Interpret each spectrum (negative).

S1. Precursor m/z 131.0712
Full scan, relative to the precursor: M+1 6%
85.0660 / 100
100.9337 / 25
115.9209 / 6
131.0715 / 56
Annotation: Composition C6H11O3-; not identified further. A better scan would help confirm this. Confidence 0.98. It comes off at 4.9 min. CE 60.
Peak formulas, by exact mass: 85.0660 C5H9O-; 131.0715 C6H11O3- precursor

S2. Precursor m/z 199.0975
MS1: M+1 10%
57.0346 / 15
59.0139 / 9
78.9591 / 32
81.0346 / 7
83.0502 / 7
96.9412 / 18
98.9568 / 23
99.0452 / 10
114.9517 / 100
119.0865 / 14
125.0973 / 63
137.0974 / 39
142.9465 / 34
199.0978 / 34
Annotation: Ion formula probably C10H15O4-. Some main peaks are unassigned, so the spectrum may be mixed. It comes off at 5.2 min. CE 60.

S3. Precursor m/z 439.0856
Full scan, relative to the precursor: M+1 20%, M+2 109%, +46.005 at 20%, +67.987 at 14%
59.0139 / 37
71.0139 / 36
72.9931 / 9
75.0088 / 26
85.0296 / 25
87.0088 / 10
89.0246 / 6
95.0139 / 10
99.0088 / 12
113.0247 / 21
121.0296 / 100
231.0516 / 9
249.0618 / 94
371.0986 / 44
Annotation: Tentatively O=C(OCC(O)COC1OC(C(=O)O)C(O)C(O)C1O)c1ccccc1 or a related isomer (C16H20O10, [M-H+HCOONa]-). This ion alone may not settle the call. Confidence 0.51. It comes off at 5.1 min. CE 60.
Peak formulas, by exact mass: 59.0139 C2H3O2-; 71.0139 C3H3O2-; 72.9931 C2HO3-; 75.0088 C2H3O3-; 85.0296 C4H5O2-; 87.0088 C3H3O3-; 89.0246 C3H5O3-; 95.0139 C5H3O2-; 99.0088 C4H3O3-; 113.0247 C5H5O3-; 121.0296 C7H5O2-; 231.0516 C9H11O7-; 249.0618 C9H13O8-; 371.0986 C16H19O10-

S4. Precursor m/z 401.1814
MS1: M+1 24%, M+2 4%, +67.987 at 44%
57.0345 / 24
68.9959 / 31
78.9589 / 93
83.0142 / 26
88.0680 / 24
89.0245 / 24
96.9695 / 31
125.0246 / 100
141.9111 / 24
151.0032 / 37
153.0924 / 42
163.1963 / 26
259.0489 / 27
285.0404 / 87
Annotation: Ion formula probably C19H29O9-. A better scan would help confirm this. Some main peaks are unassigned, so the spectrum may be mixed. It comes off at 5.2 min. CE 60.

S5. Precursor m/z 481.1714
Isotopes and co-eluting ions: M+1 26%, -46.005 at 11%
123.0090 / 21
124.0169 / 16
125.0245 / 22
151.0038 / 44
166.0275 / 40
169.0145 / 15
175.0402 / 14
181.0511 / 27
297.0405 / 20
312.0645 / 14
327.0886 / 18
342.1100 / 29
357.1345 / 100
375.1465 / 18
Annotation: Ion formula probably C23H29O11-. Confidence 0.71. It comes off at 5.1 min. CE 60.
Peak formulas, by exact mass: 124.0169 C6H4O3-•; 125.0245 C6H5O3-; 166.0275 C8H6O4-•; 169.0145 C7H5O5-; 175.0402 C10H7O3-; 181.0511 C9H9O4-; 357.1345 C20H21O6-

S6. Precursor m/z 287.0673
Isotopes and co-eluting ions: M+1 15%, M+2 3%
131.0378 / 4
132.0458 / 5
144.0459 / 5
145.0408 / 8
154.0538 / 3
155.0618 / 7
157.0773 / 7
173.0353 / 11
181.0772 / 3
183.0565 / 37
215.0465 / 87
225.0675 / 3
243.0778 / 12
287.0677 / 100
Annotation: Ion formula probably C14H11N2O5-. Confidence 0.77. It comes off at 5.0 min. CE 60.
Peak formulas, by exact mass: 132.0458 C8H6NO-; 144.0459 C9H6NO-; 145.0408 C8H5N2O-; 155.0618 C10H7N2-; 157.0773 C10H9N2-; 173.0353 C9H5N2O2-; 183.0565 C11H7N2O-; 215.0465 C11H7N2O3-; 243.0778 C13H11N2O3-; 287.0677 C14H11N2O5- precursor

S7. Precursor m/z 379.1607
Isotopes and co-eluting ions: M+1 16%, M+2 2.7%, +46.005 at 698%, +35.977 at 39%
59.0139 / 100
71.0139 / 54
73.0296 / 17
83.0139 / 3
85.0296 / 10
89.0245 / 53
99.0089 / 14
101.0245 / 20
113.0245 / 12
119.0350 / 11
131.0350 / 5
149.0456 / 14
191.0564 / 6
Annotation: Tentatively 3-Methyl-3-butenyl apiosyl-(1->6)-glucoside, C=C(C)CCOC1OC(COC2OCC(O)(CO)C2O)C(O)C(O)C1O or a related isomer (C16H28O10, [M-H]-). Likely class: Fatty Acyls. Confidence 0.51. It comes off at 4.7 min. CE 60.
Ranked candidates for C16H28O10 [M-H]-: 3-Methyl-3-butenyl apiosyl-(1->6)-glucoside, C=C(C)CCOC1OC(COC2OCC(O)(CO)C2O)C(O)C(O)C1O (10%); not listed (90%)
Peak formulas, by exact mass: 59.0139 C2H3O2-; 71.0139 C3H3O2-; 73.0296 C3H5O2-; 85.0296 C4H5O2-; 89.0245 C3H5O3-; 99.0089 C4H3O3-; 101.0245 C4H5O3-; 113.0245 C5H5O3-; 119.0350 C4H7O4-; 131.0350 C5H7O4-; 149.0456 C5H9O5-; 191.0564 C7H11O6-

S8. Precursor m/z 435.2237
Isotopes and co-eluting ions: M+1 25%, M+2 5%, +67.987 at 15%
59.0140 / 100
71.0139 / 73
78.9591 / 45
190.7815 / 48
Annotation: Ion formula probably C20H35O10-. Confidence 0.87. It comes off at 5.1 min. CE 60.
Peak formulas, by exact mass: 59.0140 C2H3O2-; 71.0139 C3H3O2-

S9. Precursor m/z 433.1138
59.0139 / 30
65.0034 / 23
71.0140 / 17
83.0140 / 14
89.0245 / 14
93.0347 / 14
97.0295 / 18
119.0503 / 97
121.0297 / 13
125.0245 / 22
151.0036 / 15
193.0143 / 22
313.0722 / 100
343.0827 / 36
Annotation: Likely 8-C-Glucosylnaringenin, O=C1CC(c2ccc(O)cc2)Oc2c1c(O)cc(O)c2C1OC(CO)C(O)C(O)C1O or a close isomer (C21H22O10, [M-H]-). Confidence 0.84. The spectrum may be mixed. It comes off at 5.2 min. CE 60.
Ranked candidates for C21H22O10 [M-H]-: Hemiphloin, O=C1CC(c2ccc(O)cc2)Oc2cc(O)c(C3OC(CO)C(O)C(O)C3O)c(O)c21 (17%); 8-C-Glucosylnaringenin, O=C1CC(c2ccc(O)cc2)Oc2c1c(O)cc(O)c2C1OC(CO)C(O)C(O)C1O (13%); not listed (70%)
Peak formulas, by exact mass: 59.0139 C2H3O2-; 65.0034 C4HO-; 71.0140 C3H3O2-; 83.0140 C4H3O2-; 89.0245 C3H5O3-; 93.0347 C6H5O-; 97.0295 C5H5O2-; 119.0503 C8H7O-; 121.0297 C7H5O2-; 125.0245 C6H5O3-; 193.0143 C9H5O5-; 313.0722 C17H13O6-; 343.0827 C18H15O7-

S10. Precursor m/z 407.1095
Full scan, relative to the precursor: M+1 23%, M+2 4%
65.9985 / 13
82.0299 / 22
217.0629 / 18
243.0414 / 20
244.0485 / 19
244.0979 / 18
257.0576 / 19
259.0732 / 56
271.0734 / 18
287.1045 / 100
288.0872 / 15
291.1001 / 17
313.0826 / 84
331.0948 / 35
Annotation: Ion C18H19N2O9-, likely [M-H]- of C18H20N2O9; structure open. Confidence 0.90. It comes off at 4.9 min. CE 60.
Peak formulas, by exact mass: 65.9985 C3NO-; 82.0299 C4H4NO-; 217.0629 C11H9N2O3-; 243.0414 C12H7N2O4-; 244.0485 C12H8N2O4-•; 244.0979 C14H14NO3-; 257.0576 C13H9N2O4-; 259.0732 C13H11N2O4-; 271.0734 C14H11N2O4-; 287.1045 C15H15N2O4-; 288.0872 C15H14NO5-; 313.0826 C16H13N2O5-; 331.0948 C16H15N2O6-

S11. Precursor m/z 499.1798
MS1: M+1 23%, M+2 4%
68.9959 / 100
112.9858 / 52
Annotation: Composition C21H32NaO12-; not identified further. This ion alone may not settle the call. Confidence 0.98. It comes off at 5.0 min. CE 60.
Peak formulas, by exact mass: 68.9959 CH2NaO2-; 112.9858 C2H2NaO4-

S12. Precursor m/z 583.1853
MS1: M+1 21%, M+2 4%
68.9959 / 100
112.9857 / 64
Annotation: Ion formula probably C21H36NaO17-. This ion alone may not settle the call. Confidence 0.89. It comes off at 5.1 min. CE 60.
Peak formulas, by exact mass: 68.9959 CH2NaO2-; 112.9857 C2H2NaO4-

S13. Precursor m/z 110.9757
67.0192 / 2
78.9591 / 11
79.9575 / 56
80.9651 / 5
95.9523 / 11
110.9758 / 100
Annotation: Reads as magnesium adduct ion (MgC3H3OS-). Confidence 0.68. It comes off at 5.0 min. CE 60.

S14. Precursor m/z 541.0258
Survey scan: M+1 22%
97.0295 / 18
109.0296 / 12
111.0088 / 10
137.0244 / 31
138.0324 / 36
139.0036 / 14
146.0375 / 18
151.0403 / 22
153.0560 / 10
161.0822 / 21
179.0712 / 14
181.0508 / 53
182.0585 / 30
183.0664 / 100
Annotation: Reads as multiply charged ion. This ion alone may not settle the call. Confidence 0.90. It comes off at 4.6 min. CE 60.

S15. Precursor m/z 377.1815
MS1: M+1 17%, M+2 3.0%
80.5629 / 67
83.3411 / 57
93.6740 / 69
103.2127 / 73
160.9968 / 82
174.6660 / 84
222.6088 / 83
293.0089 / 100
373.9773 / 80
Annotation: Ion formula probably C17H29O9-. A better scan would help confirm this. Some main peaks are unassigned, so the spectrum may be mixed. It comes off at 5.0 min. CE 60.

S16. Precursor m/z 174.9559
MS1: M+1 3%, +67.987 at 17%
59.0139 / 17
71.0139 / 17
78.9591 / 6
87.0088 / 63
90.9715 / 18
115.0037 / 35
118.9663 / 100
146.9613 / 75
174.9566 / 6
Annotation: Reads as calcium adduct ion (CaC3H3O6-). Confidence 0.89. It comes off at 5.2 min. CE 60.

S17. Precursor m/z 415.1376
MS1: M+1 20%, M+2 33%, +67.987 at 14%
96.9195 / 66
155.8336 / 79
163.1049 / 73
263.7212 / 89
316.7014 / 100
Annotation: Composition C16H28ClO10-; not identified further. This ion alone may not settle the call. Some main peaks are unassigned, so the spectrum may be mixed. It comes off at 4.8 min. CE 60.

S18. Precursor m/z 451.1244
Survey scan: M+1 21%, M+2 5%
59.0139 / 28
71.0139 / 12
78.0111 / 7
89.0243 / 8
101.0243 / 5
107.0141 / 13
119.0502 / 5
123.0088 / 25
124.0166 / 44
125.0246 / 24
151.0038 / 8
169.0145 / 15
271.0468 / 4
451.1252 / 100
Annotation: Tentatively 6'-O-Galloylsalidroside, O=C(OCC1OC(OCCc2ccc(O)cc2)C(O)C(O)C1O)c1cc(O)c(O)c(O)c1 or a related isomer (C21H24O11, [M-H]-). Confidence 0.54. It comes off at 5.1 min. CE 60.
Ranked candidates for C21H24O11 [M-H]-: 6'-O-Galloylsalidroside, O=C(OCC1OC(OCCc2ccc(O)cc2)C(O)C(O)C1O)c1cc(O)c(O)c(O)c1 (54%); O=C(OC1C(O)C(CO)OC(OCCc2ccc(O)cc2)C1O)c1cc(O)c(O)c(O)c1 (3%); not listed (43%)
Peak formulas, by exact mass: 59.0139 C2H3O2-; 71.0139 C3H3O2-; 89.0243 C3H5O3-; 101.0243 C4H5O3-; 119.0502 C8H7O-; 124.0166 C6H4O3-•; 125.0246 C6H5O3-; 169.0145 C7H5O5-; 271.0468 C11H11O8-; 451.1252 C21H23O11- precursor

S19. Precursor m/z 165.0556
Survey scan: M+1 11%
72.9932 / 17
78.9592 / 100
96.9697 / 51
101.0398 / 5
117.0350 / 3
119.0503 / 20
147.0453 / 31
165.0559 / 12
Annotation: Composition C9H9O3-; not identified further. Some main peaks are unassigned, so the spectrum may be mixed. It comes off at 5.3 min. CE 60.

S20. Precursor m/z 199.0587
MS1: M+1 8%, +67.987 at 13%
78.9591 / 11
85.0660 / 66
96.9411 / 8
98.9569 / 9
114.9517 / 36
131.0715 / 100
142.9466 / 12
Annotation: Tentatively 2-Hydroxy-4-methylpentanoic acid, CC(C)CC(O)C(=O)O (C6H12O3, [M-H+HCOONa]-). Likely class: Fatty Acyls. This ion alone may not settle the call. Confidence 0.52. It comes off at 4.9 min. CE 60.
Peak formulas, by exact mass: 85.0660 C5H9O-; 131.0715 C6H11O3-

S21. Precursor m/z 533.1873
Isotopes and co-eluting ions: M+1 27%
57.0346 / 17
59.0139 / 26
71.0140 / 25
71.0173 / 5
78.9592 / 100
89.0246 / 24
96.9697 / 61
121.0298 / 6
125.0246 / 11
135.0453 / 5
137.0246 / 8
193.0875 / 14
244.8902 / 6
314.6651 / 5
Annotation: Ion C23H33O14-, likely [M+HCOO]- of C22H32O12; structure open. Some main peaks are unassigned, so the spectrum may be mixed. It comes off at 4.7 min. CE 60.

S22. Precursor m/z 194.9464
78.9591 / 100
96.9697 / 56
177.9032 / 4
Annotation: Reads as inorganic or metal-containing ion. Confidence 0.80. It comes off at 4.5 min. CE 60.

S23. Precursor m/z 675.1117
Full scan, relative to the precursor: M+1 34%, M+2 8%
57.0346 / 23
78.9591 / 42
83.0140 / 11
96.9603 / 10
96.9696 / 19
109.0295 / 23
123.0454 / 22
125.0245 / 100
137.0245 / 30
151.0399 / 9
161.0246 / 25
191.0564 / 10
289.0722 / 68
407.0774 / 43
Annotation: Ranked ion formulas (unconfirmed): C30H28O16P- (score 0.78, explains 96%). If right, neutral C30H29O16P, [M-H]-. Assuming C30H28O16P-: fragments: 407.0774 C22H15O8-, 289.0722 C15H13O6-, 191.0564 C7H11O6-, 161.0246 C9H5O3-, 151.0399 C8H7O3-, 137.0245 C7H5O3-, 125.0245 C6H5O3-, 123.0454 C7H7O2-, 109.0295 C6H5O2-, 96.9696 H2O4P-, 83.0140 C4H3O2-, 78.9591 O3P-, 57.0346 C3H5O-. It comes off at 4.5 min. CE 60.

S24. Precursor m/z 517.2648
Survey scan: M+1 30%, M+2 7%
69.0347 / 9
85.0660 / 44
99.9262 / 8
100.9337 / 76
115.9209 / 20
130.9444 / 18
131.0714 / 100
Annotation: Small ions: 131.0714 C6H11O3-, 85.0660 C5H9O-, 69.0347 C4H5O-. It comes off at 5.0 min. CE 60.

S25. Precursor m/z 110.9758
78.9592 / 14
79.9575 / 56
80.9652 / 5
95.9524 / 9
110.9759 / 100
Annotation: Reads as magnesium adduct ion (MgC3H3OS-). Confidence 0.68. It comes off at 4.5 min. CE 60.

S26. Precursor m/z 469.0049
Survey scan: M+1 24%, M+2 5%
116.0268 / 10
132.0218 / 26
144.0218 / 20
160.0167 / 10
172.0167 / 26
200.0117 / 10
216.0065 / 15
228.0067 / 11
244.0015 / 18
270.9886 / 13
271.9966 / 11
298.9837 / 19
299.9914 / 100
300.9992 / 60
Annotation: Ion C21H9O13-, likely [M-H]- of C21H10O13; structure open. Confidence 0.97. It comes off at 4.7 min. CE 60.
Ranked candidates for C21H10O13 [M-H]-: Valoneic acid dilactone, O=C(O)c1cc(O)c(O)c(O)c1Oc1cc2c(=O)oc3c(O)c(O)cc4c(=O)oc(c1O)c2c34 (13%); not listed (87%)

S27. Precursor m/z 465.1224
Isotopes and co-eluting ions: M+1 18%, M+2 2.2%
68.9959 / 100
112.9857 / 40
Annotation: Ion formula probably C16H26NaO14-. This ion alone may not settle the call. Confidence 0.69. It comes off at 4.9 min. CE 60.
Peak formulas, by exact mass: 68.9959 CH2NaO2-; 112.9857 C2H2NaO4-

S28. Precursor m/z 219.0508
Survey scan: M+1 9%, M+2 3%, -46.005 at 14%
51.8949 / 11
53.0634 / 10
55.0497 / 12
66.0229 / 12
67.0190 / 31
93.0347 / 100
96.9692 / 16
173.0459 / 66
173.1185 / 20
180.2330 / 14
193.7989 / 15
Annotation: Composition C8H11O7-; not identified further. A better scan would help confirm this. Confidence 0.98. It comes off at 4.8 min. CE 60.
Peak formulas, by exact mass: 67.0190 C4H3O-; 93.0347 C6H5O-; 173.0459 C7H9O5-

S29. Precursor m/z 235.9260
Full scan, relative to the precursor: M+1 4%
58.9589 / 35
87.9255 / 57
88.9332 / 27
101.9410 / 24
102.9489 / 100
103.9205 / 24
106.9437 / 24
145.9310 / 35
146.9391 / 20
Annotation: Reads as inorganic or metal-containing ion. Confidence 0.80. It comes off at 4.9 min. CE 60.

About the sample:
Organism or sample type: Quercus ilex
Mass spectrometer: Thermo Q Exactive Orbitrap
Preparation in this study: Freeze-dried leaf powder extracted with cold 80% ethanol, sonicated, dried and reconstituted in 50% methanol; UHPLC BEH C18 with water/methanol 0.1% formic acid gradient, Q Exactive Orbitrap, positive and negative modes.
Material: leaf
Treatment: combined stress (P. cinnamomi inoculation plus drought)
Method: negative mode
Time: day 12
Sample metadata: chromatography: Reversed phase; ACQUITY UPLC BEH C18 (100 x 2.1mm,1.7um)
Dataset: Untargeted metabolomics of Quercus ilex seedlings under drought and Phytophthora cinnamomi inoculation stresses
